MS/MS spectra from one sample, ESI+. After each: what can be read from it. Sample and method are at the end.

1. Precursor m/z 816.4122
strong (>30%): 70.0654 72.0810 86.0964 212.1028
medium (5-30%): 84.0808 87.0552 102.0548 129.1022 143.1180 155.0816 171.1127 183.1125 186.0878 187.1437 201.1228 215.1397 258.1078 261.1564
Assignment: By mass alone: 171.1127 C8H15N2O2+, 155.0816 C7H11N2O2+, 143.1180 C7H15N2O+, 102.0548 C4H8NO2+, 87.0552 C3H7N2O+, 86.0964 C5H12N+, 84.0808 C5H10N+, 72.0810 C4H10N+, 70.0654 C4H8N+. Often a marker: 86.0964 (leucine or isoleucine immonium), 84.0808 (lysine or pipecolate immonium), 70.0654 (proline immonium); isomers are possible. RT = 156 s

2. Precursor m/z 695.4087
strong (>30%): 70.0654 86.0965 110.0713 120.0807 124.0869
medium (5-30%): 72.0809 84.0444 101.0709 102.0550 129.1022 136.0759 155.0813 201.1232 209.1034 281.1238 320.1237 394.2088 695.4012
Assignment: By mass alone: 155.0813 C7H11N2O2+, 136.0759 C8H10NO+, 124.0869 C6H10N3+, 120.0807 C8H10N+, 110.0713 C5H8N3+, 102.0550 C4H8NO2+, 101.0709 C4H9N2O+, 86.0965 C5H12N+, 84.0444 C4H6NO+, 72.0809 C4H10N+, 70.0654 C4H8N+. Often a marker: 120.0807 (phenylalanine immonium), 110.0713 (histidine immonium), 86.0965 (leucine or isoleucine immonium); isomers are possible. RT = 157 s

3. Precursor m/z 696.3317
strong (>30%): 70.0654 [C4H8N+] 72.0810 [C4H10N+] 86.0965 [C5H12N+] 127.0865 [C6H11N2O+] 155.0816 [C7H11N2O2+]
medium (5-30%): 84.0447 [C4H6NO+] 84.0808 [C5H10N+] 110.0712 [C5H8N3+] 120.0808 [C8H10N+] 129.1021 169.1338 [C9H17N2O+] 171.1492 [C9H19N2O+] 197.1278 [C10H17N2O2+] 199.1450 [C10H19N2O2+] 201.1233 [C9H17N2O3+] 252.1340 [C12H18N3O3+] 323.2072 351.2034 [C17H27N4O4+]
Assignment: Best ion formula, uncertain: C34H46N7O9+. This ion alone may not settle the call. Confidence 0.58. RT = 163 s

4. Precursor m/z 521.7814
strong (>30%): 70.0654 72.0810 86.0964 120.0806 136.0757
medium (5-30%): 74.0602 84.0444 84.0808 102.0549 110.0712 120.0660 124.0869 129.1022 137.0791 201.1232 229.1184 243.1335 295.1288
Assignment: By mass alone: 136.0757 C8H10NO+, 124.0869 C6H10N3+, 120.0806 C8H10N+, 120.0660 C4H10NO3+, 110.0712 C5H8N3+, 102.0549 C4H8NO2+, 86.0964 C5H12N+, 84.0808 C5H10N+, 84.0444 C4H6NO+, 74.0602 C3H8NO+, 72.0810 C4H10N+, 70.0654 C4H8N+. Often a marker: 136.0757 (tyrosine immonium), 120.0806 (phenylalanine immonium), 86.0964 (leucine or isoleucine immonium); isomers are possible. RT = 166 s

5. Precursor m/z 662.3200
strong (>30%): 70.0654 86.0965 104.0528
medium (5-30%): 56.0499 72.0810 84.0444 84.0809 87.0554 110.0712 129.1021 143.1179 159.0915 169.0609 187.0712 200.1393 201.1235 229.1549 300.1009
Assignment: By mass alone: 169.0609 C7H9N2O3+, 159.0915 C10H11N2+, 143.1179 C7H15N2O+, 110.0712 C5H8N3+, 87.0554 C3H7N2O+, 86.0965 C5H12N+, 84.0809 C5H10N+, 84.0444 C4H6NO+, 72.0810 C4H10N+, 70.0654 C4H8N+, 56.0499 C3H6N+. Often a marker: 159.0915 (tryptophan immonium), 86.0965 (leucine or isoleucine immonium), 70.0654 (proline immonium); isomers are possible. RT = 171 s

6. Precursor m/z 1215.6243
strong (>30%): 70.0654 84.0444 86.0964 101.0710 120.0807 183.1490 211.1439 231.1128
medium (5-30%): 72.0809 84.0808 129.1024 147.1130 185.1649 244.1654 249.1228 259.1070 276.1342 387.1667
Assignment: By mass alone: 147.1130 C6H15N2O2+, 120.0807 C8H10N+, 101.0710 C4H9N2O+, 86.0964 C5H12N+, 84.0808 C5H10N+, 84.0444 C4H6NO+, 72.0809 C4H10N+, 70.0654 C4H8N+. Often a marker: 120.0807 (phenylalanine immonium), 86.0964 (leucine or isoleucine immonium), 84.0444 (glutamate or glutamine fragment); isomers are possible. RT = 172 s

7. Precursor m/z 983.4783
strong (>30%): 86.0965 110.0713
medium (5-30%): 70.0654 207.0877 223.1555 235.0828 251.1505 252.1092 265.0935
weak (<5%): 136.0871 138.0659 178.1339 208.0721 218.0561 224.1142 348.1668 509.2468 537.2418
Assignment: By mass alone: 110.0713 C5H8N3+, 86.0965 C5H12N+, 70.0654 C4H8N+. Often a marker: 110.0713 (histidine immonium), 86.0965 (leucine or isoleucine immonium); isomers are possible. RT = 175 s

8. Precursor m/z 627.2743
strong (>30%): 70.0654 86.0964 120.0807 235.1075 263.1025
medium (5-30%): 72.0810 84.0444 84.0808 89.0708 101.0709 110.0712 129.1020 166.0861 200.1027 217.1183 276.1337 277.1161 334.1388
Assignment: By mass alone: 120.0807 C8H10N+, 110.0712 C5H8N3+, 101.0709 C4H9N2O+, 89.0708 C3H9N2O+, 86.0964 C5H12N+, 84.0808 C5H10N+, 84.0444 C4H6NO+, 72.0810 C4H10N+, 70.0654 C4H8N+. Often a marker: 120.0807 (phenylalanine immonium), 110.0712 (histidine immonium), 86.0964 (leucine or isoleucine immonium); isomers are possible. RT = 183 s

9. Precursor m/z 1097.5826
strong (>30%): 70.0654 [C4H8N+] 86.0965 [C5H12N+] 212.1029 [C9H14N3O3+]
medium (5-30%): 72.0810 [C4H10N+] 87.0551 [C3H7N2O+] 118.0863 [C5H12NO2+] 167.0814 [C8H11N2O2+] 184.1076 [C8H14N3O2+] 195.0765 [C9H11N2O3+] 200.1391 [C9H18N3O2+] 213.0869 [C9H13N2O4+] 215.1393 [C10H19N2O3+] 242.1500 [C11H20N3O3+] 243.1340 280.1636 [C10H18N9O+] 325.1855 327.1302
weak (<5%): 183.1129 [C9H15N2O2+]
Assignment: Best ion formula, uncertain: C48H81N12O17+. Confidence 0.54. RT = 186 s

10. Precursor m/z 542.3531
strong (>30%): 70.0654 [C4H8N+] 86.0964 [C5H12N+] 215.1390 [C10H19N2O3+] 229.1547 [C11H21N2O3+]
medium (5-30%): 72.0810 [C4H10N+] 84.0444 [C4H6NO+] 84.0808 [C5H10N+] 110.0712 [C5H8N3+] 120.0807 [C8H10N+] 129.1022 136.0753 [C8H10NO+] 146.0600 [C9H8NO+] 155.0810 [C7H11N2O2+] 169.1335 [C9H17N2O+] 187.1439 [C9H19N2O2+] 197.1283 [C10H17N2O2+] 201.1234 [C9H17N2O3+] 212.1030 [C9H14N3O3+]
Assignment: Tentatively CCC(C)C(NC(=O)C(N)CC(C)C)C(=O)NC(C(=O)NC(C(=O)N1CCCC1C(=O)O)C(C)O)C(C)C or a related isomer (C26H47N5O7, [M+H]+). Confidence 0.51. RT = 194 s

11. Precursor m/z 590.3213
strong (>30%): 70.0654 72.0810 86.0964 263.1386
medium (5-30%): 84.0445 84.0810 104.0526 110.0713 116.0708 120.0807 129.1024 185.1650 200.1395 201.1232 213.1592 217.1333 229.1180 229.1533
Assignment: Formula candidates: C34H44N3O6+ (90% of fragment height). By mass alone: 120.0807 C8H10N+, 116.0708 C5H10NO2+, 110.0713 C5H8N3+, 86.0964 C5H12N+, 84.0810 C5H10N+, 84.0445 C4H6NO+, 72.0810 C4H10N+, 70.0654 C4H8N+. Often a marker: 120.0807 (phenylalanine immonium), 86.0964 (leucine or isoleucine immonium), 70.0654 (proline immonium); isomers are possible. RT = 198 s

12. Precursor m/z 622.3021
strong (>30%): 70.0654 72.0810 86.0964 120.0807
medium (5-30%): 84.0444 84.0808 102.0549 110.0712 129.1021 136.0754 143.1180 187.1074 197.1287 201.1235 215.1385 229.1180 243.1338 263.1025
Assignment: By mass alone: 143.1180 C7H15N2O+, 120.0807 C8H10N+, 110.0712 C5H8N3+, 102.0549 C4H8NO2+, 86.0964 C5H12N+, 84.0808 C5H10N+, 84.0444 C4H6NO+, 72.0810 C4H10N+, 70.0654 C4H8N+. Often a marker: 120.0807 (phenylalanine immonium), 86.0964 (leucine or isoleucine immonium), 84.0808 (lysine or pipecolate immonium); isomers are possible. RT = 200 s

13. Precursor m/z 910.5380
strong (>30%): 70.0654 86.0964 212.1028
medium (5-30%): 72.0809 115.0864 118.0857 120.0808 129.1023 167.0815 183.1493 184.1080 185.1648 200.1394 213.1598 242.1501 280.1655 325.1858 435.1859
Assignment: By mass alone: 167.0815 C8H11N2O2+, 120.0808 C8H10N+, 118.0857 C5H12NO2+, 115.0864 C5H11N2O+, 86.0964 C5H12N+, 72.0809 C4H10N+, 70.0654 C4H8N+. Often a marker: 86.0964 (leucine or isoleucine immonium), 70.0654 (proline immonium); isomers are possible. RT = 202 s

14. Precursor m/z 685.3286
strong (>30%): 70.0654 [C4H8N+] 72.0810 [C4H10N+] 86.0964 [C5H12N+]
medium (5-30%): 74.0602 [C3H8NO+] 84.0445 [C4H6NO+] 84.0808 [C5H10N+] 101.0708 [C4H9N2O+] 110.0714 [C5H8N3+] 120.0806 [C8H10N+] 129.1025 136.0759 [C8H10NO+] 183.1491 [C10H19N2O+] 201.1228 [C9H17N2O3+] 229.1548 [C11H21N2O3+] 402.1998 499.2513 685.3297 [C35H46N6NaO7+ (precursor)]
weak (<5%): 102.0551 [C4H8NO2+]
Assignment: C35H46N6NaO7+; most likely C35H46N6O7 as [M+Na]+. No structure assigned. Class: Polypeptides. This ion alone may not settle the call. Confidence 0.83. RT = 202 s

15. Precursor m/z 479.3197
strong (>30%): 70.0654 [C4H8N+] 86.0965 [C5H12N+] 126.0219 253.1522 [C11H22N2NaO3+] 366.2363 [C17H33N3NaO4+] 479.3206 [C23H44N4NaO5+ (precursor)]
medium (5-30%): 72.0810 [C4H10N+] 84.0808 [C5H10N+] 110.0713 [C5H8N3+] 120.0807 [C8H10N+] 129.1022 136.0755 [C8H10NO+] 154.0839 [C6H13NNaO2+] 173.1294 208.0635 267.1682 [C12H24N2NaO3+] 335.2374 336.2396
Assignment: Best ion formula, uncertain: C23H44N4NaO5+. Confidence 0.67. RT = 203 s

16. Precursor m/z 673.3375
strong (>30%): 70.0654 [C4H8N+] 72.0810 [C4H10N+] 86.0964 [C5H12N+]
medium (5-30%): 84.0443 [C4H6NO+] 84.0808 [C5H10N+] 102.0551 [C4H8NO2+] 110.0712 [C5H8N3+] 120.0808 [C8H10N+] 129.1021 136.0757 [C8H10NO+] 143.1180 [C7H15N2O+] 157.1332 [C8H17N2O+] 183.1127 [C9H15N2O2+] 201.1229 [C9H17N2O3+] 229.1180 [C10H17N2O4+] 300.1541 553.3021 673.3392 [C32H50N4NaO10+ (precursor)]
Assignment: Best ion formula, uncertain: C32H50N4NaO10+. Confidence 0.71. RT = 203 s

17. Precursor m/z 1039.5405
strong (>30%): 70.0654 [C4H8N+] 86.0964 [C5H12N+]
medium (5-30%): 71.0685 72.0810 [C4H10N+] 84.0442 [C4H6NO+] 85.9345 120.0812 [C8H10N+] 126.0551 [C6H8NO2+] 127.0679 129.1021 183.1484 [C10H19N2O+] 224.0779 [C8H10N5O3+] 241.1682 555.5896 875.2744
Assignment: Best ion formula, uncertain: C50H75N10O14+. This scan alone may not settle the call. Confidence 0.74. RT = 204 s

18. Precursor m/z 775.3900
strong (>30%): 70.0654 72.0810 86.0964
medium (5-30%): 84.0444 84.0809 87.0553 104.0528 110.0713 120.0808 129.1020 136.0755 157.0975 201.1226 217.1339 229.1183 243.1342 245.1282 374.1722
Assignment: By mass alone: 157.0975 C7H13N2O2+, 136.0755 C8H10NO+, 120.0808 C8H10N+, 110.0713 C5H8N3+, 87.0553 C3H7N2O+, 86.0964 C5H12N+, 84.0809 C5H10N+, 84.0444 C4H6NO+, 72.0810 C4H10N+, 70.0654 C4H8N+. Often a marker: 120.0808 (phenylalanine immonium), 110.0713 (histidine immonium), 86.0964 (leucine or isoleucine immonium); isomers are possible. RT = 207 s

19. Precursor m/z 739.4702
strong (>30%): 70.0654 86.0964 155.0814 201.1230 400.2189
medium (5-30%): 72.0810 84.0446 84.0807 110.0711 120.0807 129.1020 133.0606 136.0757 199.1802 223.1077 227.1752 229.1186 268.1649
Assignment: By mass alone: 155.0814 C7H11N2O2+, 136.0757 C8H10NO+, 120.0807 C8H10N+, 110.0711 C5H8N3+, 86.0964 C5H12N+, 84.0807 C5H10N+, 84.0446 C4H6NO+, 72.0810 C4H10N+, 70.0654 C4H8N+. Often a marker: 136.0757 (tyrosine immonium), 120.0807 (phenylalanine immonium), 110.0711 (histidine immonium); isomers are possible. RT = 208 s

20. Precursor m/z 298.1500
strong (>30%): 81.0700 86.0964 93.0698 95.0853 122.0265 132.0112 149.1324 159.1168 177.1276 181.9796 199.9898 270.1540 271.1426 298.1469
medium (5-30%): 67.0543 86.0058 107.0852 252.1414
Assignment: By mass alone: 95.0853 C7H11+, 93.0698 C7H9+, 86.0964 C5H12N+, 81.0700 C6H9+, 67.0543 C5H7+. Often a marker: 86.0964 (leucine or isoleucine immonium); isomers are possible. RT = 223 s

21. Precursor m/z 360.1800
strong (>30%): 70.0652 [C4H8N+] 85.1014 [C6H13+] 86.0964 [C5H12N+] 109.0648 [C7H9O+] 113.0959 [C7H13O+] 221.1534 [C14H21O2+] 230.1209 342.1723
medium (5-30%): 69.0702 [C5H9+] 81.0700 [C6H9+] 95.0854 [C7H11+] 109.1011 [C8H13+] 120.0114 122.0273 125.0598 [C7H9O2+] 161.1321 [C12H17+] 239.1634 [C14H23O3+] 278.1575
Assignment: Best ion formula, uncertain: C20H26NO5+. This ion alone may not settle the call. Confidence 0.64. RT = 226 s

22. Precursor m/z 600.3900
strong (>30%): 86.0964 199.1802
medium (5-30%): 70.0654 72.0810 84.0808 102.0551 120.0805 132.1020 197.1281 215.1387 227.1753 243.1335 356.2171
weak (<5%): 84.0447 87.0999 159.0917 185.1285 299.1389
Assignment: By mass alone: 132.1020 C6H14NO2+, 120.0805 C8H10N+, 102.0551 C4H8NO2+, 86.0964 C5H12N+, 84.0808 C5H10N+, 72.0810 C4H10N+, 70.0654 C4H8N+. Often a marker: 86.0964 (leucine or isoleucine immonium), 70.0654 (proline immonium); isomers are possible. RT = 226 s

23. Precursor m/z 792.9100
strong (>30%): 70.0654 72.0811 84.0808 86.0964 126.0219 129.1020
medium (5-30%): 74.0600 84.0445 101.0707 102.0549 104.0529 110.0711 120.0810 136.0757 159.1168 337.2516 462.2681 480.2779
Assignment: By mass alone: 159.1168 C12H15+, 136.0757 C8H10NO+, 120.0810 C8H10N+, 110.0711 C5H8N3+, 102.0549 C4H8NO2+, 101.0707 C4H9N2O+, 86.0964 C5H12N+, 84.0808 C5H10N+, 84.0445 C4H6NO+, 74.0600 C3H8NO+, 72.0811 C4H10N+, 70.0654 C4H8N+. Often a marker: 120.0810 (phenylalanine immonium), 110.0711 (histidine immonium), 86.0964 (leucine or isoleucine immonium); isomers are possible. RT = 226 s

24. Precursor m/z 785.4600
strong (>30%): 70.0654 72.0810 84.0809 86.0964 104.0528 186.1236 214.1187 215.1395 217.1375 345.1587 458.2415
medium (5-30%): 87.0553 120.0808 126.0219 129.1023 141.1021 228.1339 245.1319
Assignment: By mass alone: 141.1021 C7H13N2O+, 120.0808 C8H10N+, 87.0553 C3H7N2O+, 86.0964 C5H12N+, 84.0809 C5H10N+, 72.0810 C4H10N+, 70.0654 C4H8N+. Often a marker: 120.0808 (phenylalanine immonium), 86.0964 (leucine or isoleucine immonium), 84.0809 (lysine or pipecolate immonium); isomers are possible. RT = 228 s

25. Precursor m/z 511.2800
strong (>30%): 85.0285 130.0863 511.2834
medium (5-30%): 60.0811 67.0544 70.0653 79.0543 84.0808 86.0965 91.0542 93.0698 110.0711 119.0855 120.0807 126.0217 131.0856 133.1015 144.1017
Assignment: Formula candidates: C29H39N2O6+ (96% of fragment height). Assuming C29H39N2O6+: assigned ions: 144.1017 C7H14NO2+, 133.1015 C10H13+, 131.0856 C10H11+, 130.0863 C6H12NO2+, 120.0807 C8H10N+, 119.0855 C9H11+, 93.0698 C7H9+, 91.0542 C7H7+, 86.0965 C5H12N+, 85.0285 C4H5O2+, 84.0808 C5H10N+, 79.0543 C6H7+, 70.0653 C4H8N+, 67.0544 C5H7+, 60.0811 C3H10N+. RT = 242 s

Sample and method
Sample origin: Mus musculus
MS platform: Q Exactive
Method: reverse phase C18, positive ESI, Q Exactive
Material: ileum
Extract: methanol-water (1:1)
Study: ABX 3D Mouse Plates 1-16
